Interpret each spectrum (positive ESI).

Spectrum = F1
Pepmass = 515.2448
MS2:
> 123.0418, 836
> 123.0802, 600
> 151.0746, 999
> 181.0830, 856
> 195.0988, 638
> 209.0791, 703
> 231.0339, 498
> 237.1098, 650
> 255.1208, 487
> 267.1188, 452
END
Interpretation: Best ion formula, uncertain: C21H35N6O9+. The call may need more than this one scan. Elutes at 8.2 min.

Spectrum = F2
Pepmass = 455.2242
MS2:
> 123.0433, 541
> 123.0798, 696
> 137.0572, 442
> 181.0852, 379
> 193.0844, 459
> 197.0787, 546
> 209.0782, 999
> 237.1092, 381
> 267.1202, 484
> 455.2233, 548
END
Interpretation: C21H36NaO9+; most likely C21H36O9 as [M+Na]+. No structure assigned. This scan alone may not settle the call. Elutes at 8.2 min.

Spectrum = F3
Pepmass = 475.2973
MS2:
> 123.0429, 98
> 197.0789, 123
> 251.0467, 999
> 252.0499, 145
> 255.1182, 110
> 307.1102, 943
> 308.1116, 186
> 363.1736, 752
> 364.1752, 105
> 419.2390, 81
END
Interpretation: Fragment formulas: 363.1736 C20H28O4P+, 307.1102 C16H20O4P+. Tentatively bis(2,4-ditert-butylphenyl) hydrogen phosphate, CC(C)(C)c1ccc(OP(=O)(O)Oc2ccc(C(C)(C)C)cc2C(C)(C)C)c(C(C)(C)C)c1 (C28H43O4P, [M+H]+). Likely class: Organic phosphoric acids and derivatives. Elutes at 8.4 min.
Candidates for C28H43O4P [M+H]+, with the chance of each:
  bis(2,4-ditert-butylphenyl) hydrogen phosphate, CC(C)(C)c1ccc(OP(=O)(O)Oc2ccc(C(C)(C)C)cc2C(C)(C)C)c(C(C)(C)C)c1 (0.67)
  none of these (0.33)

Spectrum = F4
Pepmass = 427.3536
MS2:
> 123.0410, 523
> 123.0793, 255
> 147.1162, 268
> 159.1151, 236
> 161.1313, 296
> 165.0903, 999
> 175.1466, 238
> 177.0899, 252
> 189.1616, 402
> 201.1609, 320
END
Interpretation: Best ion formula, uncertain: C29H47O2+. This scan alone may not settle the call. Elutes at 8.7 min.
Candidates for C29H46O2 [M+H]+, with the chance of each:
  CC(C)=CCCC(C)=CCCC(C)CCCC1(C)CCc2c(C)c(O)c(C)c(C)c2O1 (0.08)
  Cc1c(C)c2c(c(C)c1O)CCC(C)(CCCC(C)CC=CC(C)C=CCC(C)C)O2 (0.03)
  none of these (0.89)

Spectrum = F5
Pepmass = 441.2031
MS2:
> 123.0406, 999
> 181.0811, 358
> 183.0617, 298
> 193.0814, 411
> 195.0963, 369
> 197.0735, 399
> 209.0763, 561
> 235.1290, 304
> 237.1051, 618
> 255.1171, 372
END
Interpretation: Formula: undetermined. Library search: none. Elutes at 9.7 min.

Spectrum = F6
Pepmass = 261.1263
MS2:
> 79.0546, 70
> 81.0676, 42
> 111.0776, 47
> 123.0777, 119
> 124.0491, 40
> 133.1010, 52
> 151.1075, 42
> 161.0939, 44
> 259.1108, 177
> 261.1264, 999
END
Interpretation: Best ion formula, uncertain: C19H17O+. This scan alone may not settle the call. Elutes at 9.9 min.

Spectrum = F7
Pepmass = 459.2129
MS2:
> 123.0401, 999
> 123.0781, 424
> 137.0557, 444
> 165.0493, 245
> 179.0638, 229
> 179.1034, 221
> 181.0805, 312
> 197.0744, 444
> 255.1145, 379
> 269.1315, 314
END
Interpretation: Reads as magnesium adduct ion (MgC16H38N3O8Cl+). Elutes at 9.9 min.

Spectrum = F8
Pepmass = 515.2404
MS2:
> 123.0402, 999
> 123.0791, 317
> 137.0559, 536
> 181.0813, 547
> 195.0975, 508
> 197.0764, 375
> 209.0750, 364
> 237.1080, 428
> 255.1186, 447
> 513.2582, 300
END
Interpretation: Best ion formula, uncertain: C21H35N6O9+. The call may need more than this one scan. Elutes at 10.1 min.

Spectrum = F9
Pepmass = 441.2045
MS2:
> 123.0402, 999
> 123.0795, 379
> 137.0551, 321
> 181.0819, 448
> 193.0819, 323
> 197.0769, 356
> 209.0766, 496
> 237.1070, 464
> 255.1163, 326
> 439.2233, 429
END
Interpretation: Best ion formula, uncertain: C20H34NaO9+. This scan alone may not settle the call. Elutes at 10.2 min.

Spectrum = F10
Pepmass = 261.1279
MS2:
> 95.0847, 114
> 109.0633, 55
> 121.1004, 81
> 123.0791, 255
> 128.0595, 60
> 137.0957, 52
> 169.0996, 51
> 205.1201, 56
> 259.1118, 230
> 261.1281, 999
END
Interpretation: The ion is C19H17O+. This scan alone may not settle the call. Elutes at 10.4 min.

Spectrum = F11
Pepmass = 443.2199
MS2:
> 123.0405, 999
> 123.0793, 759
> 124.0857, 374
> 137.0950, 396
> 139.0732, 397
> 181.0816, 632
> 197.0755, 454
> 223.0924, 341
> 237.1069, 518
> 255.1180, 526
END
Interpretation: Main product ions: 255.1180 C11H20NaO5+, 237.1069 C11H18NaO4+, 181.0816 C8H14NaO3+, 123.0405 C5H8NaO2+. C20H36NaO9+; most likely C20H36O9 as [M+Na]+. No structure assigned. Elutes at 10.5 min.

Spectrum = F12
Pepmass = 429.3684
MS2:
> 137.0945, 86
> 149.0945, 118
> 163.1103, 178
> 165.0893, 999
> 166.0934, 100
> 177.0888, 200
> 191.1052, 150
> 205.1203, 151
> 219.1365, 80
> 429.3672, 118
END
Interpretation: Best ion formula, uncertain: C29H49O2+. This scan alone may not settle the call. Elutes at 10.5 min.
Candidates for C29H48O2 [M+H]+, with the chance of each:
  C=C(C)CCCC(C)CCCC(C)CCCC1(C)CCc2c(C)c(O)c(C)c(C)c2O1 (0.28)
  none of these (0.72)

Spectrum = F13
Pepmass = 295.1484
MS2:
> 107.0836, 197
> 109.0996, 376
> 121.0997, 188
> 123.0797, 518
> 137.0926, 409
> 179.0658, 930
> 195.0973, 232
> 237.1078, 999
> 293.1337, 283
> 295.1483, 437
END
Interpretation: Best ion formula, uncertain: C14H24NaO5+. This scan alone may not settle the call. Elutes at 10.5 min.

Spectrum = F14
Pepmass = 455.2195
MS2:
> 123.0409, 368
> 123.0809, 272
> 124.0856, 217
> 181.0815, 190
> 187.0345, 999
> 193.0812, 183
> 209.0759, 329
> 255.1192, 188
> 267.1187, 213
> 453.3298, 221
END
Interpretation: Best ion formula, uncertain: C25H31N2O6+. The call may need more than this one scan. Elutes at 10.5 min.
Candidates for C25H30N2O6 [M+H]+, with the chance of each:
  COc1cc(C=CC(=O)NCCCCCNC(=O)C=Cc2ccc(O)c(OC)c2)ccc1O (in silico) (0.11)
  none of these (0.89)

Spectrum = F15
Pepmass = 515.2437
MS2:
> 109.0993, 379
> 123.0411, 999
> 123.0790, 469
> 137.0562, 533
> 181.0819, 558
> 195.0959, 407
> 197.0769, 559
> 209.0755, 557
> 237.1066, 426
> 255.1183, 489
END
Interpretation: Best ion formula, uncertain: C21H35N6O9+. The call may need more than this one scan. Elutes at 10.7 min.

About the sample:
Organism or sample type: Homo sapiens
MS platform: maXis
Method: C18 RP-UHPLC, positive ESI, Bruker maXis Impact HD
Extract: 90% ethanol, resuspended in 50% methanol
Material: feces (swab extract)
Study: feeding study
Tags: human, fecal, swab wash test
